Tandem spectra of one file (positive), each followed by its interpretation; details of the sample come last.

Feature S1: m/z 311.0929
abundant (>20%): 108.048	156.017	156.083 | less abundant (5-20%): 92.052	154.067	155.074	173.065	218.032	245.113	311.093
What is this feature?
No formula scored well. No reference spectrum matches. Retention 3.8 min.

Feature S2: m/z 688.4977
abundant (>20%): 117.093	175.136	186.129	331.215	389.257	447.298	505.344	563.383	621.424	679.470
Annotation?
Tentative composition C37H70NO10+. Another ion of the same compound would help confirm this. Retention 9.0 min.
Peak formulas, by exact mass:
563.383 = C29H55O10+ loss of C8H15N
447.298 = C23H43O8+
389.257 = C20H37O7+
186.129 = C13H16N+
117.093 = C6H13O2+

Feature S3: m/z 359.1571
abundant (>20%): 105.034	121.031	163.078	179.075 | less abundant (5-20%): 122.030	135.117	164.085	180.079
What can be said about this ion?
Tentative composition C13H27O11+. Possibly formed in the source. Much of the strong signal is not assigned to this ion. Retention 5.9 min.

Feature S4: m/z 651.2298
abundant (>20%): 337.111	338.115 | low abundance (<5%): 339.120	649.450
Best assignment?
Ranked ion formulas (unconfirmed): C31H39O15+, score 0.24. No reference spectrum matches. Retention 9.0 min.

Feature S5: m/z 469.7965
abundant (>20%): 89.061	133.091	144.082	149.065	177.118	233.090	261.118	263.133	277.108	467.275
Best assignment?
Low-mass fragments fit 89.061 C4H9O2+. Possible markers: 89.061 (polyethylene glycol unit). No formula scored well. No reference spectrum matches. Retention 3.8 min.

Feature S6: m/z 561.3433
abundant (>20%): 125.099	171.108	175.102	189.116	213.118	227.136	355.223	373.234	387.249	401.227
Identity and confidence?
No formula scored well. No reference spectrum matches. Retention 5.5 min.

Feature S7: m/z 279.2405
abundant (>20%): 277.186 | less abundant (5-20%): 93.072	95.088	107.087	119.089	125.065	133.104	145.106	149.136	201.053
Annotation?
No formula scored well. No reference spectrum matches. Retention 5.4 min.

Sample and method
Organism: Homo sapiens
Acquired on: maXis
Preparation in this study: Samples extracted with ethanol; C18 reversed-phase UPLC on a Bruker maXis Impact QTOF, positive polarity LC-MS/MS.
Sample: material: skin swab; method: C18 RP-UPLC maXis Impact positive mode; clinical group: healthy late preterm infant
